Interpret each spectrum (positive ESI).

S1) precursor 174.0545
strong (>30%): 112.028 118.065 [C8H8N+ loss of C2O2] 146.060 [C9H8NO+ loss of CO] 174.055 [C10H8NO2+ (precursor)]
medium (5-30%): 84.015 90.015 91.054 [C7H7+ loss of C3HNO2] 93.020 99.044 103.023 119.049 [C8H7O+ loss of C2HNO] 121.034 131.930 149.940 150.014 151.938 156.102
weak (<5%): 90.903 122.019 132.003 133.035 133.927 139.075 156.050
Call: Ion formula probably C10H8NO2+. RT 177 s.

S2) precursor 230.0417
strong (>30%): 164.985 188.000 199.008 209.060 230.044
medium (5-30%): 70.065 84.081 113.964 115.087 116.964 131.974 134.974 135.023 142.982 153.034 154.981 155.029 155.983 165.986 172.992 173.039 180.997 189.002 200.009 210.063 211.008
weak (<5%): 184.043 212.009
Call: Low-mass fragments fit 70.065 C4H8N+. Formula: undetermined. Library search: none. RT 177 s.

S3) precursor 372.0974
strong (>30%): 111.044 [C6H7O2+] 129.055 [C6H9O3+] 147.066 [C6H11O4+] 182.024 196.037 [C10H7NNaO2+]
medium (5-30%): 57.070 [C4H9+] 70.065 [C4H8N+] 71.086 [C5H11+] 84.081 [C5H10N+] 89.060 101.060 [C5H9O2+] 103.039 [C4H7O3+] 106.065 [C7H8N+] 128.046 [C7H7NNa+] 133.086 188.041 213.063 [C10H10N2NaO2+] 267.039 268.140 277.095 [C15H14N2NaO2+ loss of CH5NO2S] 300.117 327.197
weak (<5%): 66.977
Call: Likely Ampicillin, CC1(C)SC2C(NC(=O)C(N)c3ccccc3)C(=O)N2C1C(=O)O or a close isomer (C16H19N3O4S, [M+Na]+). Class: Lactams. RT 177 s.
Chance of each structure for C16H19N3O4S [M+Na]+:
  0.83 Ampicillin, CC1(C)SC2C(NC(=O)C(N)c3ccccc3)C(=O)N2C1C(=O)O
  0.05 CC1(C(=O)O)CSC2C(NC(=O)C(N)c3ccccc3)C(=O)N2C1
  0.12 other

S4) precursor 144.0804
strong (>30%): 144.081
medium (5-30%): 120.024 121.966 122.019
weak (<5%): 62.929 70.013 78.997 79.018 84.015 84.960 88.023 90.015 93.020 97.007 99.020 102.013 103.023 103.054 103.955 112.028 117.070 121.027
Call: Ion formula probably C10H10N+. This ion alone may not settle the call. RT 177 s.

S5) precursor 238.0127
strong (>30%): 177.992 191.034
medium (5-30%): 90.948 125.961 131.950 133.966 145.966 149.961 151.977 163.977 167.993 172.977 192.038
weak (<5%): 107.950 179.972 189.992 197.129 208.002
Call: Reads as inorganic or metal-containing ion. RT 180 s.

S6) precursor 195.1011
strong (>30%): 121.065 [C8H9O+ loss of C3H6O2]
medium (5-30%): 112.991 113.964 131.002 131.974 149.012
weak (<5%): 109.959 195.101 [C11H15O3+ (precursor)]
Call: Ion formula probably C11H15O3+. This ion alone may not settle the call. RT 180 s.

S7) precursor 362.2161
strong (>30%): 151.075 [C9H11O2+] 225.112
medium (5-30%): 316.163 344.242
weak (<5%): 63.909 70.065 [C4H8N+] 169.798 198.112 [C10H16NO3+]
Call: Ion formula C17H32NO7+; adduct and structure open. This scan alone may not settle the call. RT 181 s.

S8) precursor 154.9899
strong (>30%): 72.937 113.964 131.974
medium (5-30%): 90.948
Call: Reads as inorganic or metal-containing ion. RT 184 s.

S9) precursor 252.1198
strong (>30%): 252.121 [C11H19NNaO4+ (precursor)]
medium (5-30%): 104.107 [C5H14NO+] 136.062 205.092 211.011 234.110 [C11H17NNaO3+ loss of H2O]
weak (<5%): 71.049 [C4H7O+] 83.049 [C5H7O+] 83.085 [C6H11+] 113.071 123.080 [C8H11O+] 127.076 [C7H11O2+] 131.002 132.102 [C6H14NO2+] 149.012 169.990 186.984 187.081 193.002 195.072 206.094 211.093 [C9H16NaO4+ loss of C2H3N] 228.112 229.022
Call: Ion formula probably C11H19NNaO4+. This scan alone may not settle the call. RT 186 s.

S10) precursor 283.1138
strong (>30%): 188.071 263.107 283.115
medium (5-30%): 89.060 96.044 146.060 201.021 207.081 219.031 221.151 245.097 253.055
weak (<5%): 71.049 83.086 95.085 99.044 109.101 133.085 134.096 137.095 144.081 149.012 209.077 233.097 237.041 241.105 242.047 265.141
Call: Ion formula probably C12H20NaO6+. This scan alone may not settle the call. Much of the strong signal is not assigned to this ion. RT 187 s.

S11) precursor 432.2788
strong (>30%): 89.060 [C4H9O2+] 133.086 [C6H13O3+]
medium (5-30%): 177.112 [C8H17O4+]
weak (<5%): 87.044 [C4H7O2+]
Call: Likely Nonaethylene glycol, OCCOCCOCCOCCOCCOCCOCCOCCOCCO (C18H38O10, [M+NH4]+). RT 188 s.
Chance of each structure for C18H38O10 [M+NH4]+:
  0.87 Nonaethylene glycol, OCCOCCOCCOCCOCCOCCOCCOCCOCCO
  0.13 other

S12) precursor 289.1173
strong (>30%): 216.102 [C13H14NO2+ loss of C2H3NO2] 272.091 [C15H14NO4+ loss of NH3]
medium (5-30%): 170.097 [C12H12N+] 180.081 [C13H10N+] 188.070 [C11H10NO2+] 198.091 [C13H12NO+ loss of C2H5NO3] 210.092 [C14H12NO+ loss of CH5NO3] 226.086 [C14H12NO2+ loss of CH5NO2] 289.119 [C15H17N2O4+ (precursor)]
Call: Tentatively O=C(O)CCC1NC(C(=O)O)Cc2c1[nH]c1ccccc21 (C15H16N2O4, [M+H]+). Class: Harmala alkaloids. RT 189 s.
Chance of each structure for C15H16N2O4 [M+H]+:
  0.59 O=C(O)CCC1NC(C(=O)O)Cc2c1[nH]c1ccccc21
  0.04 O=C(O)CCC1(C(=O)O)NCCc2c1[nH]c1ccccc21
  0.37 other

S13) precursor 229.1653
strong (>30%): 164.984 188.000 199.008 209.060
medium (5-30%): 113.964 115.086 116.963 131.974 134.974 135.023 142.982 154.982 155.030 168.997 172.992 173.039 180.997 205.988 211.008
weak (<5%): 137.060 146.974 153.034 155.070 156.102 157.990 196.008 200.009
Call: Ion formula probably C10H21N4O2+. This spectrum alone may not be enough to confirm it. Much of the strong signal is not assigned to this ion. RT 189 s.

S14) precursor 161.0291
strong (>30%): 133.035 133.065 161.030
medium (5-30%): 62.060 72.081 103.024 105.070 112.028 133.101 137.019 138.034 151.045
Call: Probably not a sample metabolite as such: magnesium adduct ion, MgC4H9O5+. RT 191 s.

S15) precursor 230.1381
strong (>30%): 156.102 [C8H14NO2+ loss of C3H6O2]
medium (5-30%): 138.091 [C8H12NO+ loss of C3H8O3] 164.985 167.107 [C10H15O2+ loss of CH5NO2] 199.008 209.060 230.138 [C11H20NO4+ (precursor)]
weak (<5%): 86.060 154.982 155.030 173.039 188.001 210.063 213.112 [C11H17O4+ loss of NH3]
Call: C11H20NO4+; most likely C11H19NO4 as [M+H]+. No structure assigned. This scan alone may not settle the call. RT 191 s.

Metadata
Species: Loxodonta africana
Instrument: Q Exactive
Extract: 50% methanol
Method: LC-MS/MS, Q Exactive, DDA
Material: feces
Dataset: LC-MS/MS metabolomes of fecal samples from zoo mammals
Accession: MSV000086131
